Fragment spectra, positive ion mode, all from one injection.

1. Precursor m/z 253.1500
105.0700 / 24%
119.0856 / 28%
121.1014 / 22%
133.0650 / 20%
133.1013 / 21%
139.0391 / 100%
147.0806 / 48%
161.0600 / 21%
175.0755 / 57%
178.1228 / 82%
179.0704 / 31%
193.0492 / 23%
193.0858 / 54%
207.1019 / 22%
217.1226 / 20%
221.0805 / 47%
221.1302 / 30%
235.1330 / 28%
No formula scored well. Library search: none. Elutes at 298 s.

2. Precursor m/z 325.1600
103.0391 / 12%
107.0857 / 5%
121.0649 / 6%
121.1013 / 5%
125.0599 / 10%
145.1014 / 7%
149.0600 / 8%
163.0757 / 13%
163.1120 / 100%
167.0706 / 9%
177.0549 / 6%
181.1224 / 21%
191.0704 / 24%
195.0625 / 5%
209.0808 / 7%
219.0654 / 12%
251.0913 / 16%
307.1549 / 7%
Low-mass fragments fit 167.0706 C9H11O3+, 163.1120 C11H15O+, 125.0599 C7H9O2+, 121.0649 C8H9O+, 107.0857 C8H11+, 103.0391 C4H7O3+. No formula scored well. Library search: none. Elutes at 283 s.

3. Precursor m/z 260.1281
86.0966 / 10% C5H12N+
87.0998 / 5%
99.0441 / 9% C5H7O2+
127.0754 / 8% C7H11O2+
140.1070 / 6% C8H14NO+
151.0755 / 9% C9H11O2+
165.0914 / 6% C10H13O2+ loss of C5H5NO
183.1019 / 6% C10H15O3+ loss of C5H3N
185.0836 / 7%
200.0373 / 6%
200.1074 / 7% C13H14NO+ loss of C2H4O2
200.1283 / 9%
211.0966 / 5%
219.0995 / 18%
225.1125 / 13%
228.1022 / 100% C14H14NO2+ loss of CH4O
243.1224 / 5%
260.1282 / 13% C15H18NO3+ precursor
Likely formula C15H17NO3 ([M+H]+, ion C15H18NO3+). Confidence 0.84. Elutes at 295 s.

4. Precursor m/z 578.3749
87.0441 / 10% C4H7O2+
89.0599 / 93% C4H9O2+
95.0494 / 3%
103.0755 / 100% C5H11O2+
111.0442 / 4%
117.0912 / 4%
133.0861 / 62% C6H13O3+
147.1019 / 44% C7H15O3+
177.1124 / 23% C8H17O4+
447.3472 / 4%
561.3504 / 4% C25H53O13+ loss of NH3
578.3761 / 3% C25H56NO13+ precursor
Tentatively COCCOCCOCCOCCOCCOCCOCCOCCOCCOCCOCCOCCO (C25H52O13, [M+NH4]+). Likely class: Organooxygen compounds. Confidence 0.69. Elutes at 298 s.
Candidates for C25H52O13 [M+NH4]+, with the chance of each: COCCOCCOCCOCCOCCOCCOCCOCCOCCOCCOCCOCCO: 0.69; none of these: 0.31

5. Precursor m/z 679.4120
87.0442 / 18% C4H7O2+
89.0598 / 100% C4H9O2+
131.0705 / 4% C6H11O3+
133.0860 / 62% C6H13O3+
177.1124 / 12% C8H17O4+
[M+H]+ of C30H62O16, probably HO-PEG15-OH, OCCOCCOCCOCCOCCOCCOCCOCCOCCOCCOCCOCCOCCOCCOCCO. Likely class: Organooxygen compounds. Confidence 0.86. Elutes at 292 s.
Candidates for C30H62O16 [M+H]+, with the chance of each: HO-PEG15-OH, OCCOCCOCCOCCOCCOCCOCCOCCOCCOCCOCCOCCOCCOCCOCCO: 0.86; none of these: 0.14

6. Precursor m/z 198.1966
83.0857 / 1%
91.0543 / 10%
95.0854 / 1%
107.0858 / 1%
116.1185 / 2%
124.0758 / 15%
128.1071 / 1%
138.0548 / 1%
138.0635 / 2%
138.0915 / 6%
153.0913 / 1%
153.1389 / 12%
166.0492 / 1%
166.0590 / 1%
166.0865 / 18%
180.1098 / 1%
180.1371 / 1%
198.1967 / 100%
Mass differences fit C2H7N to 153.1389. Low-mass fragments fit 153.1389 C9H17N2+, 116.1185 C5H14N3+, 83.0857 C6H11+. No formula scored well. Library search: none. Elutes at 279 s.

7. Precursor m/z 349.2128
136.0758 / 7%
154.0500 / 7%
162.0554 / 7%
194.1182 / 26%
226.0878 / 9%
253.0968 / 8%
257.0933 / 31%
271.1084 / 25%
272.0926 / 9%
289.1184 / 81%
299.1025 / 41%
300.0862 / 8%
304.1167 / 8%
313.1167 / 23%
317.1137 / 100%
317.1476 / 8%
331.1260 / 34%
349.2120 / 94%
Low-mass fragments fit 154.0500 C7H8NO3+, 136.0758 C8H10NO+. No formula scored well. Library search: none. Elutes at 299 s.

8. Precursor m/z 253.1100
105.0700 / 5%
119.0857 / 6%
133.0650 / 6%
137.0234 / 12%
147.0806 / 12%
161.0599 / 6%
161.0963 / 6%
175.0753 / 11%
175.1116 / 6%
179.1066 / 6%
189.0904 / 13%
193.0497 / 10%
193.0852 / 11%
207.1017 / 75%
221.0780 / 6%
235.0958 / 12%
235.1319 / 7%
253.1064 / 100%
Low-mass fragments fit 119.0857 C9H11+, 105.0700 C8H9+. No formula scored well. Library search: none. Elutes at 277 s.

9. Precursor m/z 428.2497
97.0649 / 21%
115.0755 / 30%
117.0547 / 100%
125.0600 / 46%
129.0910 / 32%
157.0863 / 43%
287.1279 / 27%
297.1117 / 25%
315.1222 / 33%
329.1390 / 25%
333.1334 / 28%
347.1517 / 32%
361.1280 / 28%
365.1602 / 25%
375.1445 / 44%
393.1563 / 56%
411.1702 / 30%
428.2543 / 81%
Low-mass fragments fit 157.0863 C8H13O3+, 129.0910 C7H13O2+, 125.0600 C7H9O2+, 117.0547 C5H9O3+, 115.0755 C6H11O2+, 97.0649 C6H9O+. No formula scored well. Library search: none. Elutes at 302 s.

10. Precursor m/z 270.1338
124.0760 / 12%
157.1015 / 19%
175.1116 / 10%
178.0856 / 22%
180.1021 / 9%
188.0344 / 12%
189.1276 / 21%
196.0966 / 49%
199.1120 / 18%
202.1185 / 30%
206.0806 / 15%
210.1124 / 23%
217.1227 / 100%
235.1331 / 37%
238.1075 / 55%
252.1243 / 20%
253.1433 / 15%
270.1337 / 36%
Mass differences fit H2O to 252.1243, CH4O to 238.1075, C2H4O2 to 210.1124, C6H10O4 to 124.0760. Low-mass fragments fit 124.0760 C7H10NO+. No formula scored well. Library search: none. Elutes at 294 s.

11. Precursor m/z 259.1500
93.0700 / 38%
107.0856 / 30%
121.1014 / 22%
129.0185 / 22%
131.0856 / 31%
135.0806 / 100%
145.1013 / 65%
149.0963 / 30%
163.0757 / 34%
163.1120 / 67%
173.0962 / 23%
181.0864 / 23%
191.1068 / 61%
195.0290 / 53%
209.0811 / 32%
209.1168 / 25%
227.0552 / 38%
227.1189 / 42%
Low-mass fragments fit 121.1014 C9H13+, 107.0856 C8H11+, 93.0700 C7H9+. No formula scored well. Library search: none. Elutes at 280 s.

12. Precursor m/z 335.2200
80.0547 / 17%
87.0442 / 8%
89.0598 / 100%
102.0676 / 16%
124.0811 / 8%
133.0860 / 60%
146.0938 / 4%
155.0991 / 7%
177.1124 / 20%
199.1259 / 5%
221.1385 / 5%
Low-mass fragments fit 133.0860 C6H13O3+, 89.0598 C4H9O2+, 87.0442 C4H7O2+. Commonly read as 133.0860 (polyethylene glycol unit), 89.0598 (polyethylene glycol unit), though other structures fit. No formula scored well. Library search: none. Elutes at 283 s.

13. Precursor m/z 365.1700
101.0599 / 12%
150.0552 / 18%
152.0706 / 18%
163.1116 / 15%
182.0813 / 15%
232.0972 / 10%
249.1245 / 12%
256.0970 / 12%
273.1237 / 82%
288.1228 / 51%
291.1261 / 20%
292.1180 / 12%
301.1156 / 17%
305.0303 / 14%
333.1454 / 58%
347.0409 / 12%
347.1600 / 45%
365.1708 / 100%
Likely metal adduct ion. Confidence 0.51. Elutes at 296 s.

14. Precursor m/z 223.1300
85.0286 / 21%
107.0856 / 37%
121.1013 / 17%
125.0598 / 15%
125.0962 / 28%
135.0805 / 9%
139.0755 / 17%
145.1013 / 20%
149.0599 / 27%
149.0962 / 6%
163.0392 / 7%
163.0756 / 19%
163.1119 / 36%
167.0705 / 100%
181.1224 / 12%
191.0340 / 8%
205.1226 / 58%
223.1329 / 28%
Low-mass fragments fit 149.0962 C10H13O+, 125.0962 C8H13O+, 85.0286 C4H5O2+. No formula scored well. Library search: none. Elutes at 278 s.

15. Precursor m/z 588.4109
83.0494 / 5% C5H7O+
87.0443 / 14% C4H7O2+
89.0599 / 23%
99.0442 / 20% C5H7O2+
111.0441 / 13% C6H7O2+
117.0547 / 100% C5H9O3+
125.0598 / 5% C7H9O2+
133.0860 / 13%
137.0595 / 3%
155.0704 / 11% C8H11O3+
161.0810 / 7% C7H13O4+
588.4087 / 67% C30H55N5NaO5+ precursor
Tentatively O=C1CCCCCNC(=O)CCCCCNC(=O)CCCCCNC(=O)CCCCCNC(=O)CCCCCN1 (C30H55N5O5, [M+Na]+). This ion alone may not settle the call. Confidence 0.53. Elutes at 291 s.

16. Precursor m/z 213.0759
107.0856 / 4%
111.0441 / 10% C6H7O2+
121.0285 / 16% C7H5O2+ loss of C3H8O3
125.0598 / 9% C7H9O2+ loss of C3H4O3
135.0806 / 6% C9H11O+ loss of CH2O4
139.0754 / 3%
153.0548 / 44% C8H9O3+ loss of C2H4O2
153.0910 / 11%
157.0497 / 5% C7H9O4+ loss of C3H4O
181.0497 / 100% C9H9O4+ loss of CH4O
181.0851 / 16%
213.0767 / 6% C10H13O5+ precursor
Likely formula C10H12O5 ([M+H]+, ion C10H13O5+). Confidence 0.84. Elutes at 295 s.

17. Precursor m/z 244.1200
124.0758 / 12% C7H10NO+
152.0702 / 5% C8H10NO2+ loss of C3H8O3
156.1021 / 8% C8H14NO2+ loss of C3H4O3
184.0969 / 52% C9H14NO3+ loss of C2H4O2
212.0919 / 100% C10H14NO4+ loss of CH4O
Ion formula probably C11H18NO5+. Confidence 0.79. Elutes at 285 s.

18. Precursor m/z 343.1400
109.0648 / 5% C7H9O+
135.0805 / 6% C9H11O+
142.0867 / 6%
163.1122 / 8% C11H15O+
205.0503 / 7%
205.0860 / 5% C12H13O3+
219.0659 / 8%
219.1010 / 5% C13H15O3+
237.0760 / 11% C12H13O5+
247.0600 / 6% C13H11O5+ loss of C3H12O3
247.0957 / 5%
251.0906 / 11%
264.0633 / 13% C13H12O6+•
265.0706 / 8% C13H13O6+ loss of C3H10O2
279.0864 / 45% C14H15O6+ loss of C2H8O2
283.1199 / 6%
311.1121 / 100% C15H19O7+ loss of CH4O
329.1234 / 35% C15H21O8+ loss of CH2
Likely formula C16H22O8 ([M+H]+, ion C16H23O8+). This scan alone may not settle the call. Confidence 0.81. Elutes at 295 s.

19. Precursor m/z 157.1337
75.0555 / 56% C2H7N2O+ loss of C6H10
83.0857 / 18% C6H11+ loss of C2H6N2O
97.0649 / 2%
100.1121 / 12% C6H14N+ loss of C2H3NO
111.0077 / 2%
139.0027 / 3%
157.1337 / 100% C8H17N2O+ precursor
Tentatively 1-cyclohexyl-3-methylurea, CNC(=O)NC1CCCCC1 (C8H16N2O, [M+H]+). Confidence 0.61. Elutes at 276 s.
Candidates for C8H16N2O [M+H]+, with the chance of each: 1-cyclohexyl-3-methylurea, CNC(=O)NC1CCCCC1: 0.61; none of these: 0.39

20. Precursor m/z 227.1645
93.0700 / 19% C7H9+
99.0441 / 26% C5H7O2+
99.0805 / 21% C6H11O+
107.0856 / 20% C8H11+
109.1013 / 100% C8H13+
121.1013 / 20% C9H13+
123.0805 / 61% C8H11O+
125.0962 / 66% C8H13O+
127.1118 / 41% C8H15O+
133.1013 / 28% C10H13+ loss of C3H10O3
149.0964 / 19% C10H13O+ loss of C3H10O2
149.1327 / 21% C11H17+ loss of C2H6O3
151.1119 / 77% C10H15O+ loss of C3H8O2
167.0705 / 24%
173.1327 / 23% C13H17+ loss of 3 H2O
191.1432 / 31% C13H19O+ loss of 2 H2O
195.0652 / 17%
209.1534 / 63% C13H21O2+ loss of H2O
Likely formula C13H22O3 ([M+H]+, ion C13H23O3+). Confidence 0.88. Elutes at 290 s.
Candidates for C13H22O3 [M+H]+, with the chance of each: 6,6-dimethyl-2,5,10-undecanetrione, CC(=O)CCCC(C)(C)C(=O)CCC(C)=O: 0.19; none of these: 0.81

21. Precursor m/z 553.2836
83.0495 / 8% C5H7O+
93.0701 / 6% C7H9+
97.0652 / 7% C6H9O+
99.0442 / 17% C5H7O2+
111.0442 / 9% C6H7O2+
113.0596 / 13% C6H9O2+
121.0651 / 6% C8H9O+
121.1013 / 7% C9H13+
131.0707 / 26% C6H11O3+
133.1019 / 7% C10H13+
145.0861 / 35%
145.1017 / 15%
155.0719 / 6%
159.1174 / 9% C12H15+
167.0704 / 6% C9H11O3+
259.1699 / 7% C17H23O2+
447.3471 / 8%
553.2825 / 100% C23H46NaO13+ precursor
Ion formula probably C23H46NaO13+. This ion alone may not settle the call. Confidence 0.75. Elutes at 298 s.

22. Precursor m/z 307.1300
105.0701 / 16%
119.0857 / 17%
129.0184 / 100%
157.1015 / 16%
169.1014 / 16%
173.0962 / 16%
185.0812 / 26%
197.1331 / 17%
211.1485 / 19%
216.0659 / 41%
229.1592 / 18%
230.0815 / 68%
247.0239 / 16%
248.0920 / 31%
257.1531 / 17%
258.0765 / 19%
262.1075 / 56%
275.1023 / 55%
Mass differences fit CH3NO to 262.1075, C3H9NO2 to 216.0659. Low-mass fragments fit 169.1014 C13H13+, 157.1015 C12H13+, 129.0184 C5H5O4+, 119.0857 C9H11+, 105.0701 C8H9+. No formula scored well. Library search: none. Elutes at 285 s.

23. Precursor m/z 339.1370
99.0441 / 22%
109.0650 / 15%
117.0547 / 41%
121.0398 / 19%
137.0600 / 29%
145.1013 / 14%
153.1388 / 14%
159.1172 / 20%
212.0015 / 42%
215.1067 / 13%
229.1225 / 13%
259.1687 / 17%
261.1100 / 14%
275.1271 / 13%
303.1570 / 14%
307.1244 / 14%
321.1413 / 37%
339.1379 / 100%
Low-mass fragments fit 159.1172 C12H15+, 153.1388 C9H17N2+, 137.0600 C8H9O2+, 117.0547 C5H9O3+, 109.0650 C7H9O+, 99.0441 C5H7O2+. No formula scored well. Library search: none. Elutes at 296 s.

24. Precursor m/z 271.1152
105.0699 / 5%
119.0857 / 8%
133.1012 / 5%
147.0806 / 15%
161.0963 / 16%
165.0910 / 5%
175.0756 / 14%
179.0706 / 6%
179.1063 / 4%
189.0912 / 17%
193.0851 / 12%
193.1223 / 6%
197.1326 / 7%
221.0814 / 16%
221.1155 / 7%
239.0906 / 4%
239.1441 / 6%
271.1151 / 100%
The ion is C11H20NaO6+. This ion alone may not settle the call. Elutes at 287 s.

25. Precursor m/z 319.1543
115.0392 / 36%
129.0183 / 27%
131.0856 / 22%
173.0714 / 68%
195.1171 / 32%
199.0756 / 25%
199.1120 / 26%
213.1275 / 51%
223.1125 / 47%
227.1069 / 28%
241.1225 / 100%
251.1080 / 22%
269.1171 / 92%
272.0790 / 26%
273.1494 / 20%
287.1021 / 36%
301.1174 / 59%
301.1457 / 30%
Mass differences fit CH2O2 to 273.1494. Low-mass fragments fit 129.0183 C5H5O4+, 115.0392 C5H7O3+. No formula scored well. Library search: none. Elutes at 301 s.

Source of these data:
Source given for the study: environmental samples
Mass spectrometer: Q Exactive
Run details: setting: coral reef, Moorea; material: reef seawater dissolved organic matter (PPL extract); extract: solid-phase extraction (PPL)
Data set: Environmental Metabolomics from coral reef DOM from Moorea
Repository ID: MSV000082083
